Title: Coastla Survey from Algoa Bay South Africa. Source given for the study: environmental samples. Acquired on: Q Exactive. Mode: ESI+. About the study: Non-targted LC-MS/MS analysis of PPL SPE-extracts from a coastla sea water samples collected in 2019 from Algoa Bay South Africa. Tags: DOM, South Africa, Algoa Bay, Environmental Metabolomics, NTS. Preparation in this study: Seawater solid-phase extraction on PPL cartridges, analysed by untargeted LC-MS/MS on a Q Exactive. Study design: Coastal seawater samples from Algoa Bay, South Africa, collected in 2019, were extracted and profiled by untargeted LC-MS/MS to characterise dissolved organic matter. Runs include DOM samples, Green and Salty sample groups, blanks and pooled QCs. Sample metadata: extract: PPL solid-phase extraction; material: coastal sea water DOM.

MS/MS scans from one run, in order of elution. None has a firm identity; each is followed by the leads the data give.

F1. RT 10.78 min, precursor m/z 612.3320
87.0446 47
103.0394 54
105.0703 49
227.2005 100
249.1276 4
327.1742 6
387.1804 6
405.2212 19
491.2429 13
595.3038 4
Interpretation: Ranked ion formulas (unconfirmed): C38H46NO6+, score 0.66. Under C38H46NO6+: assigned ions: 491.2429 C30H35O6+, 405.2212 C30H29O+, 387.1804 C22H27O6+, 327.1742 C24H23O+, 227.2005 C14H27O2+, 105.0703 C8H9+, 103.0394 C4H7O3+, 87.0446 C4H7O2+. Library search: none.

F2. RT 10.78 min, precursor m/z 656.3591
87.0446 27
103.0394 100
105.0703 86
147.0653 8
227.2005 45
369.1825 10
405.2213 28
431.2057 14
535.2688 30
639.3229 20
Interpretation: Low-mass fragments fit 147.0653 C6H11O4+, 105.0703 C8H9+, 103.0394 C4H7O3+, 87.0446 C4H7O2+. No confident formula. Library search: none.

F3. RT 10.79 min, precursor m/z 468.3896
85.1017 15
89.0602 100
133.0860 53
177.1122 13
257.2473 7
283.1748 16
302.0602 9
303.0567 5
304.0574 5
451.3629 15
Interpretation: Ion C24H54NO7+, likely [M+NH4]+ of C24H50O7; structure open. Likely class: Organooxygen compounds.
Possible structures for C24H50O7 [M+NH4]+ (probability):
38% Hexaethylene glycol monododecyl ether, CCCCCCCCCCCCOCCOCCOCCOCCOCCOCCO
5% CCCCCCCCCCC(C)OCCOCCOCCOCCOCCOCCO (in silico)
57% something else
Annotated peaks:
451.3629 C24H51O7+ (NH3 lost)
283.1748 C12H27O7+ (C12H27N lost)
257.2473 C16H33O2+
85.1017 C6H13+

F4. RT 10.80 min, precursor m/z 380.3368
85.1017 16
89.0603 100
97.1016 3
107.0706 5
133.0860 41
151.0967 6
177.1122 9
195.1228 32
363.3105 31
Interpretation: [M+NH4]+ of C20H42O5; probably 3,6,9,12-Tetraoxatetracosan-1-ol, CCCCCCCCCCCCOCCOCCOCCOCCO or a near isomer.
Possible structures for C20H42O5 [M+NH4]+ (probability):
83% 3,6,9,12-Tetraoxatetracosan-1-ol, CCCCCCCCCCCCOCCOCCOCCOCCO
6% 2-[2-[2-[2-(3-methylundecoxy)ethoxy]ethoxy]ethoxy]ethanol, CCCCCCCCC(C)CCOCCOCCOCCOCCO
11% something else
Annotated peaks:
363.3105 C20H43O5+ (NH3 lost)
195.1228 C8H19O5+ (C12H27N lost)
151.0967 C6H15O4+
107.0706 C4H11O3+
85.1017 C6H13+

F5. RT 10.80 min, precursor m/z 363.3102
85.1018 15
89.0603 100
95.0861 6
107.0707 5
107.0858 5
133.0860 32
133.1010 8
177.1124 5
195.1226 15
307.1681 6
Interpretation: [M+H]+ of C20H42O5; a weak lead is 3,6,9,12-Tetraoxatetracosan-1-ol, CCCCCCCCCCCCOCCOCCOCCOCCO or something close to it. Likely class: Organooxygen compounds.
Possible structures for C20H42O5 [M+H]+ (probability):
29% 3,6,9,12-Tetraoxatetracosan-1-ol, CCCCCCCCCCCCOCCOCCOCCOCCO
3% 2-[2-[2-[2-(3-methylundecoxy)ethoxy]ethoxy]ethoxy]ethanol, CCCCCCCCC(C)CCOCCOCCOCCOCCO
68% something else
Annotated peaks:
195.1226 C8H19O5+ (C12H24 lost)
107.0858 C8H11+
107.0707 C4H11O3+
95.0861 C7H11+
85.1018 C6H13+

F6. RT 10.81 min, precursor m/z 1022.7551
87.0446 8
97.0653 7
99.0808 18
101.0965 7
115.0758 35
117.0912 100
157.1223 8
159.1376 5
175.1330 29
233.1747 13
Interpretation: [M+NH4]+ of C51H104O18; best candidate, uncertain: CC(O)COC(C)COC(C)COC(C)COC(C)COC(C)COC(C)COC(C)COC(C)COC(C)COC(C)COC(C)COC(C)COC(C)COC(C)COC(C)COC(C)CO.
Possible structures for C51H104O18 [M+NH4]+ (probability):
61% CC(O)COC(C)COC(C)COC(C)COC(C)COC(C)COC(C)COC(C)COC(C)COC(C)COC(C)COC(C)COC(C)COC(C)COC(C)COC(C)COC(C)CO
39% something else
Annotated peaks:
233.1747 C12H25O4+
175.1330 C9H19O3+
159.1376 C9H19O2+
157.1223 C9H17O2+
117.0912 C6H13O2+
115.0758 C6H11O2+
101.0965 C6H13O+
99.0808 C6H11O+
97.0653 C6H9O+
87.0446 C4H7O2+

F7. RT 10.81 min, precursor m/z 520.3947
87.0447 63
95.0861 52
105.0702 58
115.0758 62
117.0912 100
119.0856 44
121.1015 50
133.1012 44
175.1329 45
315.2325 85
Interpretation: Low-mass fragments fit 119.0856 C9H11+, 117.0912 C6H13O2+, 115.0758 C6H11O2+, 105.0702 C8H9+. No confident formula. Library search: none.

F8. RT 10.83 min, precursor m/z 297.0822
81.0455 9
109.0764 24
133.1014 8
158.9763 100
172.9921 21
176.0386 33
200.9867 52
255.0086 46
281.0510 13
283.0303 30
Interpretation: Low-mass fragments fit 109.0764 C6H9N2+. No confident formula. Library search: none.

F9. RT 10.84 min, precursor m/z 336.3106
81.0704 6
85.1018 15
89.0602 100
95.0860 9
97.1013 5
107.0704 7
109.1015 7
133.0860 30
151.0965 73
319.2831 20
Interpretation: [M+NH4]+ of C18H38O4; probably Triethylene Glycol Monododecyl Ether, CCCCCCCCCCCCOCCOCCOCCO or a near isomer.
Possible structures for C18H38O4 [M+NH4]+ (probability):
70% Triethylene Glycol Monododecyl Ether, CCCCCCCCCCCCOCCOCCOCCO
6% 2-[2-[2-(10-methylundecoxy)ethoxy]ethoxy]ethanol, CC(C)CCCCCCCCCOCCOCCOCCO
5% 2-[2-[2-(3-methylundecoxy)ethoxy]ethoxy]ethanol, CCCCCCCCC(C)CCOCCOCCOCCO
4% 2-[2-[2-(9-methylundecoxy)ethoxy]ethoxy]ethanol, CCC(C)CCCCCCCCOCCOCCOCCO
3% 2-[2-[2-(5-methylundecoxy)ethoxy]ethoxy]ethanol, CCCCCCC(C)CCCCOCCOCCOCCO
12% something else
Annotated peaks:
151.0965 C6H15O4+ (C12H27N lost)
109.1015 C8H13+
107.0704 C4H11O3+
97.1013 C7H13+
95.0860 C7H11+
85.1018 C6H13+
81.0704 C6H9+

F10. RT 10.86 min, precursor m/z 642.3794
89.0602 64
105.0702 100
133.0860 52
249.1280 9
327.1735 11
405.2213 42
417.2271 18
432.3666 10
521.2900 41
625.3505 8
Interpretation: Low-mass fragments fit 105.0702 C8H9+, 89.0602 C4H9O2+. Commonly read as 89.0602 (polyethylene glycol unit), though other structures fit. No confident formula. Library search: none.

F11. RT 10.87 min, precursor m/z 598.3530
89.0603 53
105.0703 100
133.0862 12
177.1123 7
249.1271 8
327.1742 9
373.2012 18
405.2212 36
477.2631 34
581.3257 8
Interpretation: Low-mass fragments fit 105.0703 C8H9+. No confident formula. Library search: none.

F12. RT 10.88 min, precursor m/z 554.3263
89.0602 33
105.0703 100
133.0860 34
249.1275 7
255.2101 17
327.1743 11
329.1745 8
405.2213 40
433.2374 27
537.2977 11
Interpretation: Low-mass fragments fit 105.0703 C8H9+, 89.0602 C4H9O2+. Commonly read as 89.0602 (polyethylene glycol unit), though other structures fit. No confident formula. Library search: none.

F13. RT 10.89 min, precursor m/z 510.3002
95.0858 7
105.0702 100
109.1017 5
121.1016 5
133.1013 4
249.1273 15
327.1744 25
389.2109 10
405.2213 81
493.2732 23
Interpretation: Ranked ion formulas (unconfirmed): C34H40NO3+, score 0.72; C26H44N3O5S+, score 0.12. Under C34H40NO3+: main product ions: 493.2732 C34H37O3+, 405.2213 C30H29O+, 389.2109 C26H29O3+, 327.1744 C24H23O+, 249.1273 C18H17O+, 109.1017 C8H13+, 105.0702 C8H9+, 95.0858 C7H11+. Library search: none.

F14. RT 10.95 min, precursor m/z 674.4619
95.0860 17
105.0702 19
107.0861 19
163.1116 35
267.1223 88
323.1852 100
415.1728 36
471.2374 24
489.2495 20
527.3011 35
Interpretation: [M+NH4]+ of C39H60O8; a weak lead is CC(C)(C)c1cc(CCC(=O)OCC(CO)(CO)COC(=O)CCc2cc(C(C)(C)C)c(O)c(C(C)(C)C)c2)cc(C(C)(C)C)c1O or something close to it.
Possible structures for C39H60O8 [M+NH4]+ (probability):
36% CC(C)(C)c1cc(CCC(=O)OCC(CO)(CO)COC(=O)CCc2cc(C(C)(C)C)c(O)c(C(C)(C)C)c2)cc(C(C)(C)C)c1O
64% something else
Annotated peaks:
489.2495 C27H37O8+ (C12H27N lost)
323.1852 C18H27O5+
267.1223 C14H19O5+
163.1116 C11H15O+
107.0861 C8H11+
105.0702 C8H9+
95.0860 C7H11+

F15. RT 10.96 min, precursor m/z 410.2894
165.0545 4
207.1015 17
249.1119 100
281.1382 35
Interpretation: Ranked ion formulas (unconfirmed): C23H40NO5+, score 0.32. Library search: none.
